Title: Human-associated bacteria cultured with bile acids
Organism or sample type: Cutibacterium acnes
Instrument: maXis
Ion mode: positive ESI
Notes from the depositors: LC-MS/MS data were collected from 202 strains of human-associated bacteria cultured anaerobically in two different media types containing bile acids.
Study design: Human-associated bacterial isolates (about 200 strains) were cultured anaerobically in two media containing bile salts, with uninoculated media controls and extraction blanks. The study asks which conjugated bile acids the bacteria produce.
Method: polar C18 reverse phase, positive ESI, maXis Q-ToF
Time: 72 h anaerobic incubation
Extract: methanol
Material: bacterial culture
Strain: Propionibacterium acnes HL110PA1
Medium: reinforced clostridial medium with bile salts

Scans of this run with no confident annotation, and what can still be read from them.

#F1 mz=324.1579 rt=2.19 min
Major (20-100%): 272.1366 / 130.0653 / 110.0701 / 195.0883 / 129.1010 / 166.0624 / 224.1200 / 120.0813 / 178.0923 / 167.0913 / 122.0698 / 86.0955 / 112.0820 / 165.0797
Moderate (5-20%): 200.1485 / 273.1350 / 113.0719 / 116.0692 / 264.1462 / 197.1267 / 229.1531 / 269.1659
Best ion formula, uncertain: C20H22NO3+. A better scan would help confirm this. Much of the strong signal is not assigned to this ion.

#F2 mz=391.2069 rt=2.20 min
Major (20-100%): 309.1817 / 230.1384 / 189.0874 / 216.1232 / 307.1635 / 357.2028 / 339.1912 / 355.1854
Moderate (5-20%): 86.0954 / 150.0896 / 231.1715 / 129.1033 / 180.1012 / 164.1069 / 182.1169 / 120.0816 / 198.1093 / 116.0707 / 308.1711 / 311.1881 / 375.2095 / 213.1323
Likely formula C17H30N2O8 ([M+H]+, ion C17H31N2O8+). Class: Carboxylic acids and derivatives. A better scan would help confirm this.
Annotated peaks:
355.1854 C17H27N2O6+ loss of 2 H2O
309.1817 C16H25N2O4+ loss of CH6O4
308.1711 C13H26NO7+ loss of C4H5NO
307.1635 C16H23N2O4+ loss of CH8O4
231.1715 C11H23N2O3+ loss of C6H8O5
230.1384 C11H20NO4+ loss of C6H11NO4
216.1232 C10H18NO4+ loss of C7H13NO4
189.0874 C7H13N2O4+
182.1169 C10H16NO2+
180.1012 C10H14NO2+
164.1069 C10H14NO+
120.0816 C8H10N+
116.0707 C5H10NO2+
Candidates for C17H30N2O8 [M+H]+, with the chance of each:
14% CC(C)CC(NCC(=O)C(O)C(O)C(O)CO)C(=O)N1CCCC1C(=O)O (in silico)
86% other

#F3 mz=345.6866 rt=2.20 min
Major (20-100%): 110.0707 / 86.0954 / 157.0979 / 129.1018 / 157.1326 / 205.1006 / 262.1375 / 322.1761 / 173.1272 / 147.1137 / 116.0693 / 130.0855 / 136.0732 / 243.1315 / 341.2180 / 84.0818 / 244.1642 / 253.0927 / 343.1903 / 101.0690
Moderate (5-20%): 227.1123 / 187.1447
Small ions: 110.0707 C5H8N3+. Formula: undetermined. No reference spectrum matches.

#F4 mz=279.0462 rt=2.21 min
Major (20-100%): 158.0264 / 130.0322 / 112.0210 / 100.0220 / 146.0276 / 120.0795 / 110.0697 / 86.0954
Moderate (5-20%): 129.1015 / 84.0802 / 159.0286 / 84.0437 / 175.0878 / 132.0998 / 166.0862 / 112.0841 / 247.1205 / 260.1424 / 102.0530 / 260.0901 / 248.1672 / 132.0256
Small ions: 84.0437 C4H6NO+. Candidate ion formulas, none certain: C9H15N2O4S2+ 0.12. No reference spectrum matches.

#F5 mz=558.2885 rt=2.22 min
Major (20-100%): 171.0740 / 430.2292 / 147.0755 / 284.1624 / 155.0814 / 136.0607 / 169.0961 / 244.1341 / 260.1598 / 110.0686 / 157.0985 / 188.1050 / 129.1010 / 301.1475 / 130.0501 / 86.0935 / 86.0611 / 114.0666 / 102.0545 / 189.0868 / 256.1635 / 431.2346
Likely formula C23H39N7O9 ([M+H]+, ion C23H40N7O9+). Class: Carboxylic acids and derivatives. A better scan would help confirm this.
Annotated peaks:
430.2292 C18H32N5O7+ loss of C5H8N2O2
284.1624 C14H18N7+
260.1598 C11H22N3O4+
256.1635 C10H20N6O2+•
244.1341 C15H18NO2+
189.0868 C7H13N2O4+
169.0961 C6H11N5O+•
155.0814 C7H11N2O2+
147.0755 C5H11N2O3+
136.0607 C4H10NO4+
130.0501 C5H8NO3+
114.0666 C4H8N3O+
102.0545 C4H8NO2+

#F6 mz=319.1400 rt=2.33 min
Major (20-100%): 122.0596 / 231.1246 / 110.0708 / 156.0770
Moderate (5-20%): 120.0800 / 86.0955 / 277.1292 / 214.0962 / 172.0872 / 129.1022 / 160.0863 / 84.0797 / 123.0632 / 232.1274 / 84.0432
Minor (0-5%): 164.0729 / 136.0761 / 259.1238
Likely formula C15H18N4O4 ([M+H]+, ion C15H19N4O4+). Class: Carboxylic acids and derivatives.
Annotated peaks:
277.1292 C13H17N4O3+ loss of C2H2O
231.1246 C12H15N4O+ loss of C3H4O3
214.0962 C12H12N3O+ loss of C3H7NO3
172.0872 C10H10N3+ loss of C5H9NO4
160.0863 C9H10N3+ loss of C6H9NO4
156.0770 C6H10N3O2+ loss of C9H9NO2
136.0761 C8H10NO+ loss of C7H9N3O3
129.1022 C6H13N2O+ loss of C9H6N2O3
122.0596 C7H8NO+ loss of C8H11N3O3
120.0800 C8H10N+ loss of C7H9N3O4
110.0708 C5H8N3+
86.0955 C5H12N+

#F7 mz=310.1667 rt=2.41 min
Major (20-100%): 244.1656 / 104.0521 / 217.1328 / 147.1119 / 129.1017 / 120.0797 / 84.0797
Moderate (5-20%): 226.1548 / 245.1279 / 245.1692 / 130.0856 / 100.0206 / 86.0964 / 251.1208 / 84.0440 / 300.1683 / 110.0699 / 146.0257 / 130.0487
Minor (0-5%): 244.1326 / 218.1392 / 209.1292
Small ions: 86.0964 C5H12N+, 84.0440 C4H6NO+. Formula: undetermined. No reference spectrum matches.

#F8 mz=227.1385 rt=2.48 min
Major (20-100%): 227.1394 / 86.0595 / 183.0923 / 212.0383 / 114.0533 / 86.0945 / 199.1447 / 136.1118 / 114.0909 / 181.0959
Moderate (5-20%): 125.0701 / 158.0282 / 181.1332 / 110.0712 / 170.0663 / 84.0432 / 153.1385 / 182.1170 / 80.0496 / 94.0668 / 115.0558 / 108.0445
Ion formula C11H19N2O3+; adduct and structure open. A better scan would help confirm this.

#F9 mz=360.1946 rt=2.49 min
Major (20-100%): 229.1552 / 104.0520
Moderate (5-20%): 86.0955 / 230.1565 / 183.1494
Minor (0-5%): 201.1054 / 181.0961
Likely formula C16H29N3O4S ([M+H]+, ion C16H30N3O4S+).
Annotated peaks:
229.1552 C11H21N2O3+ loss of C5H9NOS
201.1054 C9H17N2OS+ loss of C7H13NO3
183.1494 C10H19N2O+ loss of C6H11NO3S
181.0961 C9H13N2O2+ loss of C7H17NO2S
104.0520 C4H10NS+
86.0955 C5H12N+
Candidates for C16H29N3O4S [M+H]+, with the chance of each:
26% Met-Pro-Ile, CCC(C)C(NC(=O)C1CCCN1C(=O)C(N)CCSC)C(=O)O
21% Met-Pro-Leu, CSCCC(N)C(=O)N1CCCC1C(=O)NC(CC(C)C)C(=O)O
53% other

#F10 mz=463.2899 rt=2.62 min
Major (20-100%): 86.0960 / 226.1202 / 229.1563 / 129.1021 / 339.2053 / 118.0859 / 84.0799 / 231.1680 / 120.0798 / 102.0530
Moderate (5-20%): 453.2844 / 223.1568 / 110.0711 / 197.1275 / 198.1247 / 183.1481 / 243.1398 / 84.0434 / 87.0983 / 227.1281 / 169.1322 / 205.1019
Small ions: 120.0798 C8H10N+, 118.0859 C5H12NO2+, 110.0711 C5H8N3+, 86.0960 C5H12N+, 84.0799 C5H10N+. Formula: undetermined. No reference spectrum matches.

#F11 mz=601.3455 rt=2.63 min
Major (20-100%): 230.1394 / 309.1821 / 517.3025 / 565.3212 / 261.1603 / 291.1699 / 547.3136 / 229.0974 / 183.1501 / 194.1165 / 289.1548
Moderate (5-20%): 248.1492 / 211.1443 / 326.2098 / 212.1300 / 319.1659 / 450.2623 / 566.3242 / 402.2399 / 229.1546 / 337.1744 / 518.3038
Likely formula C28H48N4O10 ([M+H]+, ion C28H49N4O10+).
Annotated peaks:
565.3212 C28H45N4O8+ loss of 2 H2O
547.3136 C28H43N4O7+ loss of 3 H2O
402.2399 C24H34O5+•
337.1744 C17H25N2O5+
319.1659 C17H23N2O4+
309.1821 C16H25N2O4+
291.1699 C16H23N2O3+
289.1548 C16H21N2O3+
261.1603 C15H21N2O2+
248.1492 C11H22NO5+
230.1394 C11H20NO4+
229.1546 C11H21N2O3+
229.0974 C13H13N2O2+
212.1300 C14H16N2+•
211.1443 C11H19N2O2+
183.1501 C10H19N2O+

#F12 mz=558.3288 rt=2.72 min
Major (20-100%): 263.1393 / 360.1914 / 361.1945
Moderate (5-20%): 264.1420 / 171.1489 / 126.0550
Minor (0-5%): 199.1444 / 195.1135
[M+H]+ of C29H43N5O6; probably CC(C)C(N)C(=O)NC(C(=O)N1CCCC1C(=O)N1CCCC1C(=O)NC(Cc1ccccc1)C(=O)O)C(C)C or a near isomer. Class: Polypeptides.
Annotated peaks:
360.1914 C19H26N3O4+ loss of C10H18N2O2
263.1393 C14H19N2O3+
199.1444 C10H19N2O2+
195.1135 C10H15N2O2+
171.1489 C9H19N2O+
126.0550 C6H8NO2+
Candidates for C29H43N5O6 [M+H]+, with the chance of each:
78% CC(C)C(N)C(=O)NC(C(=O)N1CCCC1C(=O)N1CCCC1C(=O)NC(Cc1ccccc1)C(=O)O)C(C)C
22% other

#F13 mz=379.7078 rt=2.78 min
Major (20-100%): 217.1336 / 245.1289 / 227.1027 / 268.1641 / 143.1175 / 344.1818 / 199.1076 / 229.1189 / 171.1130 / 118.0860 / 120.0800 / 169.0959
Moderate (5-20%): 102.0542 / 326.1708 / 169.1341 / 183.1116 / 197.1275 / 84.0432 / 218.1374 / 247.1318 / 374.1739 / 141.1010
Small ions: 169.1341 C9H17N2O+, 120.0800 C8H10N+, 118.0860 C5H12NO2+, 102.0542 C4H8NO2+. Formula: undetermined. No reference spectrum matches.

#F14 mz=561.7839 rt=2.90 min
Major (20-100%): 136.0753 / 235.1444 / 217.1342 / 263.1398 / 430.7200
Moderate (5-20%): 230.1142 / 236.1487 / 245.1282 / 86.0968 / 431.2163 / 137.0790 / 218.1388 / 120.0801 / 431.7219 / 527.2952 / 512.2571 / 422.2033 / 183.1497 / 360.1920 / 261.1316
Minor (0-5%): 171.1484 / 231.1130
Small ions: 120.0801 C8H10N+, 86.0968 C5H12N+. Formula: undetermined. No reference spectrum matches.

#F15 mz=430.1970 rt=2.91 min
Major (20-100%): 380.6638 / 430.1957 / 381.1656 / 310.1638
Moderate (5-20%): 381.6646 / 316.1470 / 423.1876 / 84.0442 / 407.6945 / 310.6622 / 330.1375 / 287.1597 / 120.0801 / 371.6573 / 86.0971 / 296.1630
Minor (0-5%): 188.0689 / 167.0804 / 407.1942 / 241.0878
Small ions: 120.0801 C8H10N+, 86.0971 C5H12N+, 84.0442 C4H6NO+. Formula: undetermined. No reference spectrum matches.
